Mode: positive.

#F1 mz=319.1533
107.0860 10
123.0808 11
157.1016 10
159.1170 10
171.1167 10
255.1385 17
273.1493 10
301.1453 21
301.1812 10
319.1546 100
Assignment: Likely formula C18H22O5 ([M+H]+, ion C18H23O5+). RT 299 s.
Possible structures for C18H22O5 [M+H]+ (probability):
  Laurycolactone A, CC1=CC(=O)C2(C)C1CC(=O)C1(C)C3C(=O)OC(C3C)C(O)C21: 0.24
  3-hydroxy-5,17-dioxo-4,5-secoestra-2,10-diene-3-oic acid, CC12CCC3C(=CC=C(O)C(=O)O)C(=O)CCC3C1CCC2=O: 0.08
  CC12OC34CC5CC3C3OC(=O)CC6CCCC(O1)(C4C5)C63O2: 0.04
  none of these: 0.64
Fragment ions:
  107.0860 C8H11+
  123.0808 C8H11O+
  157.1016 C12H13+
  159.1170 C12H15+
  171.1167 C13H15+
  255.1385 C17H19O2+ (CH2O2 + H2O lost)
  273.1493 C17H21O3+ (CH2O2 lost)
  319.1546 precursor

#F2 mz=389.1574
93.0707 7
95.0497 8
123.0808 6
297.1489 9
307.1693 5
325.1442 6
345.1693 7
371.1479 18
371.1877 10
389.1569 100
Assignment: Mass differences fit H2O to 371.1479, CO2 to 345.1693. Low-mass fragments fit 123.0808 C8H11O+, 95.0497 C6H7O+. RT 301 s.

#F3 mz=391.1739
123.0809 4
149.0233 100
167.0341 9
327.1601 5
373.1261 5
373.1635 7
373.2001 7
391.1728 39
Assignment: Likely formula C21H26O7 ([M+H]+, ion C21H27O7+). RT 310 s.
Fragment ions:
  123.0809 C8H11O+
  149.0233 C8H5O3+
  167.0341 C8H7O4+
  327.1601 C20H23O4+ (CH2O2 + H2O lost)
  391.1728 precursor

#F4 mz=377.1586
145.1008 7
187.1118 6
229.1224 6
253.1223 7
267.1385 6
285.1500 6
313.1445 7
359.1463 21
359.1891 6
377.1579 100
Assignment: Likely formula C20H24O7 ([M+H]+, ion C20H25O7+). RT 280 s.
Possible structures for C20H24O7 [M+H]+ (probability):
  Ailanthone, C=C1C(O)C2(O)OCC34C(CC5C(C)=CC(=O)C(O)C5(C)C23)OC(=O)CC14: 0.46
  Shinjudilactone, CC1=CC(=O)C(O)C2(C)C1CC1OC(=O)CC3C(C)C4(O)C(=O)OCC13C42: 0.05
  none of these: 0.49
Fragment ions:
  187.1118 C13H15O+
  229.1224 C15H17O2+
  253.1223 C17H17O2+
  267.1385 C18H19O2+
  285.1500 C18H21O3+ (C2H4O4 lost)
  313.1445 C19H21O4+ (CH2O2 + H2O lost)
  377.1579 precursor

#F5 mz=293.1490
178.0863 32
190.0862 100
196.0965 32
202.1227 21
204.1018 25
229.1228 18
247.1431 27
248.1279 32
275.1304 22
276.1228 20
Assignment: Likely calcium adduct ion: CaC9H25N4O4+. RT 279 s.

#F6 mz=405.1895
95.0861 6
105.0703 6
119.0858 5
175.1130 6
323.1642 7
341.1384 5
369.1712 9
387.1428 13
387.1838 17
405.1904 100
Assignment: Ion formula probably C22H29O7+. A better scan would help confirm this. RT 301 s.
Fragment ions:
  95.0861 C7H11+
  105.0703 C8H9+
  119.0858 C9H11+
  175.1130 C12H15O+
  323.1642 C21H23O3+ (CH6O4 lost)
  341.1384 C20H21O5+ (C2H8O2 lost)
  369.1712 C22H25O5+ (2 H2O lost)
  405.1904 precursor

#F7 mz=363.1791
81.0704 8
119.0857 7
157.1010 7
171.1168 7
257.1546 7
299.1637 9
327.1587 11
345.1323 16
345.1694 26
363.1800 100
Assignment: Likely formula C20H26O6 ([M+H]+, ion C20H27O6+). RT 317 s.
Fragment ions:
  81.0704 C6H9+
  119.0857 C9H11+
  157.1010 C12H13+
  171.1168 C13H15+
  257.1546 C17H21O2+
  299.1637 C19H23O3+ (CH2O2 + H2O lost)
  327.1587 C20H23O4+ (2 H2O lost)
  345.1694 C20H25O5+ (H2O lost)
  363.1800 precursor

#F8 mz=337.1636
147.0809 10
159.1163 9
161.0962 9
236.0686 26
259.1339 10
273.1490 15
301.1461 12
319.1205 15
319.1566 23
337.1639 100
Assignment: Mass differences fit CH2O2 + H2O to 273.1490. RT 254 s.

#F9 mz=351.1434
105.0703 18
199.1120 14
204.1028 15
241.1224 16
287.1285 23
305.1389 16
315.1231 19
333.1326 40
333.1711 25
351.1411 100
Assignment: Mass differences fit 2 H2O to 315.1231, CH2O2 to 305.1389, CH2O2 + H2O to 287.1285. Low-mass fragments fit 105.0703 C8H9+. RT 282 s.

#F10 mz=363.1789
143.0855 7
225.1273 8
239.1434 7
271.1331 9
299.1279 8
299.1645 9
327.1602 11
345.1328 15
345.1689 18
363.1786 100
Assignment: Mass differences fit H2O to 345.1689, CH2O2 + H2O to 299.1645. Low-mass fragments fit 143.0855 C11H11+. RT 306 s.

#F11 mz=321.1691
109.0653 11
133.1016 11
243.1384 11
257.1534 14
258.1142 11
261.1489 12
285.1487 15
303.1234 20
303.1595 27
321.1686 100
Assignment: Likely formula C18H24O5 ([M+H]+, ion C18H25O5+). RT 316 s.
Fragment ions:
  109.0653 C7H9O+
  243.1384 C16H19O2+ (C2H6O3 lost)
  257.1534 C17H21O2+ (CH2O2 + H2O lost)
  261.1489 C16H21O3+ (C2H4O2 lost)
  285.1487 C18H21O3+ (2 H2O lost)
  303.1595 C18H23O4+ (H2O lost)
  321.1686 precursor

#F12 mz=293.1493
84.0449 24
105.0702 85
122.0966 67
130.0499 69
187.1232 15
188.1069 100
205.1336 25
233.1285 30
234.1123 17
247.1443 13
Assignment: Likely 2-acetamido-5-oxo-5-(2-phenylethylamino)pentanoic acid, CC(=O)NC(CCC(=O)NCCc1ccccc1)C(=O)O (C15H20N2O4, [M+H]+). Class: Carboxylic acids and derivatives. RT 285 s.
Possible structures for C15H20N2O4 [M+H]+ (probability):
  2-acetamido-5-oxo-5-(2-phenylethylamino)pentanoic acid, CC(=O)NC(CCC(=O)NCCc1ccccc1)C(=O)O: 0.70
  none of these: 0.30
Fragment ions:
  84.0449 C4H6NO+
  105.0702 C8H9+ (*CCc1ccccc1)
  122.0966 C8H12N+ (*NCCc1ccccc1)
  130.0499 C5H8NO3+ (*CC(NC(C)=O)C(=O)O)
  187.1232 C12H15N2+
  188.1069 C12H14NO+
  205.1336 C12H17N2O+ (C3H4O3 lost)
  233.1285 C13H17N2O2+ (C2H4O2 lost)
  234.1123 C13H16NO3+ (*C(CCC(=O)NCCc1ccccc1)C(=O)O)
  247.1443 C14H19N2O2+ (CH2O2 lost)

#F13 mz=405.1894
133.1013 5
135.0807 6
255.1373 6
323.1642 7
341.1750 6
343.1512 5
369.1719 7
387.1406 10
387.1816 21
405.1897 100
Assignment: Ion formula probably C22H29O7+. RT 307 s.
Fragment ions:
  135.0807 C9H11O+
  323.1642 C21H23O3+ (CH6O4 lost)
  341.1750 C21H25O4+ (CH2O2 + H2O lost)
  387.1816 C22H27O6+ (H2O lost)
  405.1897 precursor

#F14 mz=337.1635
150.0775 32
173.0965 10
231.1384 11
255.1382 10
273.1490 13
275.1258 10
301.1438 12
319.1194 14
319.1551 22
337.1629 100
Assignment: Mass differences fit H2O to 319.1551, 2 H2O to 301.1438, CH2O2 + H2O to 273.1490. Low-mass fragments fit 150.0775 C6H8N5+. RT 260 s.

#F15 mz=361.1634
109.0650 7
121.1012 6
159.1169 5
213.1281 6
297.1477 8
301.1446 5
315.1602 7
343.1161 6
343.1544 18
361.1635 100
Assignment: Ion formula probably C20H25O6+. RT 284 s.
Fragment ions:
  109.0650 C7H9O+
  159.1169 C12H15+
  213.1281 C15H17O+
  301.1446 C18H21O4+ (C2H4O2 lost)
  315.1602 C19H23O4+ (CH2O2 lost)
  343.1544 C20H23O5+ (H2O lost)
  361.1635 precursor

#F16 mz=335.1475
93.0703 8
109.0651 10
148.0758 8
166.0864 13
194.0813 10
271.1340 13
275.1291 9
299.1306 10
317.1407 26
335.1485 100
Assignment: Ion formula probably C18H23O6+. A better scan would help confirm this. RT 264 s.
Fragment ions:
  93.0703 C7H9+
  109.0651 C7H9O+
  271.1340 C17H19O3+ (CH2O2 + H2O lost)
  275.1291 C16H19O4+ (C2H4O2 lost)
  335.1485 precursor

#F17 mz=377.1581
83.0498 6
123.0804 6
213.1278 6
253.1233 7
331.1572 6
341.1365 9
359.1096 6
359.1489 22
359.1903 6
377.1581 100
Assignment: Ion formula probably C20H25O7+. RT 260 s.
Fragment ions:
  83.0498 C5H7O+
  123.0804 C8H11O+
  213.1278 C15H17O+
  253.1233 C17H17O2+
  359.1489 C20H23O6+ (H2O lost)
  377.1581 precursor

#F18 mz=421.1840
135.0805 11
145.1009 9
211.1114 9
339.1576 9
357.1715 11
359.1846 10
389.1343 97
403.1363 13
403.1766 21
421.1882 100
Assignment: Ion formula probably C22H29O8+. A better scan would help confirm this. RT 301 s.

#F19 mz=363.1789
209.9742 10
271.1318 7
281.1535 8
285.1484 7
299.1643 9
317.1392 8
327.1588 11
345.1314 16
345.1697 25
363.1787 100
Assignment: Ion formula probably C20H27O6+. RT 300 s.
Fragment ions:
  281.1535 C19H21O2+ (CH6O4 lost)
  285.1484 C18H21O3+ (C2H6O3 lost)
  299.1643 C19H23O3+ (CH2O2 + H2O lost)
  317.1392 C18H21O5+ (C2H6O lost)
  327.1588 C20H23O4+ (2 H2O lost)
  345.1697 C20H25O5+ (H2O lost)
  363.1787 precursor

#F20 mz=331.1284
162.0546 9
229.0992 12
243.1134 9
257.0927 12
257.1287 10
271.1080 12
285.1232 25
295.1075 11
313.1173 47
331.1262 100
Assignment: Mass differences fit 2 H2O to 295.1075, CH2O2 to 285.1232, C2H4O2 to 271.1080, C2H2O3 to 257.1287. RT 301 s.

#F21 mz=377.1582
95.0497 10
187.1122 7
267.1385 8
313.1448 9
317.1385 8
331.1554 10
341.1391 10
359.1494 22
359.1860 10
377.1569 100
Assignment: Mass differences fit H2O to 359.1494, 2 H2O to 341.1391, C2H4O2 to 317.1385. Candidate ion formulas, none certain: C20H25O7+, score 0.86. If C20H25O7+: peaks explained: 359.1494 C20H23O6+, 341.1391 C20H21O5+, 331.1554 C19H23O5+, 317.1385 C18H21O5+, 313.1448 C19H21O4+, 267.1385 C18H19O2+, 187.1122 C13H15O+, 95.0497 C6H7O+. RT 311 s.

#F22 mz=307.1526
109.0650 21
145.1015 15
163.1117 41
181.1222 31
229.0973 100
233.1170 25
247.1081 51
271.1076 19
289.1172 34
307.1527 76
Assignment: Ion formula probably C17H23O5+. Possibly formed in the source. RT 286 s.

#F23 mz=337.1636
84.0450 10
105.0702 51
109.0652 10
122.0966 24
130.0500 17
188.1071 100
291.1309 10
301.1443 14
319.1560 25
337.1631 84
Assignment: Ion formula C18H25O6+; adduct and structure open. A better scan would help confirm this. RT 278 s.

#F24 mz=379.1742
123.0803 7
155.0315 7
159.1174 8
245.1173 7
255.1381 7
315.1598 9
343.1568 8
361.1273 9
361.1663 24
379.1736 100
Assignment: Likely formula C20H26O7 ([M+H]+, ion C20H27O7+). RT 267 s.
Fragment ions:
  123.0803 C8H11O+
  159.1174 C12H15+
  245.1173 C15H17O3+
  255.1381 C17H19O2+
  315.1598 C19H23O4+ (CH2O2 + H2O lost)
  361.1663 C20H25O6+ (H2O lost)
  379.1736 precursor

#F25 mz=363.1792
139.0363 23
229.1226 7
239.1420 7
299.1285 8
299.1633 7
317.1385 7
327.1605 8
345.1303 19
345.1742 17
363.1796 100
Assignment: Ion formula probably C20H27O6+. RT 272 s.
Fragment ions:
  229.1226 C15H17O2+
  299.1285 C18H19O4+ (C2H8O2 lost)
  317.1385 C18H21O5+ (C2H6O lost)
  327.1605 C20H23O4+ (2 H2O lost)
  363.1796 precursor

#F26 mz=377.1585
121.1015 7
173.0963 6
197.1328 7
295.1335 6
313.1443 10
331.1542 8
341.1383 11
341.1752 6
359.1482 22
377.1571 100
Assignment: Mass differences fit H2O to 359.1482, 2 H2O to 341.1383, CH2O2 to 331.1542, CH2O2 + H2O to 313.1443. RT 303 s.

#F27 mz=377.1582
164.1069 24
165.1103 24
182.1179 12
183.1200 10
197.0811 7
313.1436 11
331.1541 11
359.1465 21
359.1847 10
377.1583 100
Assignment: Ion formula probably C20H25O7+. RT 318 s.
Fragment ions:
  197.0811 C10H13O4+
  313.1436 C19H21O4+ (CH2O2 + H2O lost)
  331.1541 C19H23O5+ (CH2O2 lost)
  377.1583 precursor

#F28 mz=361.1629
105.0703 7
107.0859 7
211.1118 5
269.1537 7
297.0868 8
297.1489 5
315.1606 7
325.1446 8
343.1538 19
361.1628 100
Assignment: Mass differences fit H2O to 343.1538, CH2O2 + H2O to 297.1489. Low-mass fragments fit 107.0859 C8H11+, 105.0703 C8H9+. RT 312 s.

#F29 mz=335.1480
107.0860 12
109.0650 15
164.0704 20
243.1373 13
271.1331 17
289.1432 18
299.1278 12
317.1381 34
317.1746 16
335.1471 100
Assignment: Mass differences fit H2O to 317.1381, 2 H2O to 299.1278, CH2O2 to 289.1432, CH2O2 + H2O to 271.1331. Low-mass fragments fit 109.0650 C7H9O+, 107.0860 C8H11+. RT 317 s.

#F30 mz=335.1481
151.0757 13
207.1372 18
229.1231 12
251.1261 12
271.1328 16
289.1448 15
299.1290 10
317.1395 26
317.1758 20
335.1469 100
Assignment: Mass differences fit H2O to 317.1395, 2 H2O to 299.1290, CH2O2 + H2O to 271.1328. Low-mass fragments fit 151.0757 C9H11O2+. RT 280 s.

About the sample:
Source given for the study: environmental samples
Mass spectrometer: Q Exactive
Preparation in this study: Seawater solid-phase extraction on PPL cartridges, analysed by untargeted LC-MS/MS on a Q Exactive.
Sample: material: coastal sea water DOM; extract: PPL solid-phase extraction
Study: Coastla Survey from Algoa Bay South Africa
